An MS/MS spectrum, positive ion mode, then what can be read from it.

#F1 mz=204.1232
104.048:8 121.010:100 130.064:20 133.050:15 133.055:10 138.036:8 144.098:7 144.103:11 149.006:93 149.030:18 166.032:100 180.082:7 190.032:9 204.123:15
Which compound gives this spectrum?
Best ion formula, uncertain: C9H18NO4+. A better scan would help confirm this. Much of the strong signal is not assigned to this ion. It comes off at 56 s. CE 15.

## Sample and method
Acquired on: Waters SYNAPT G2-S
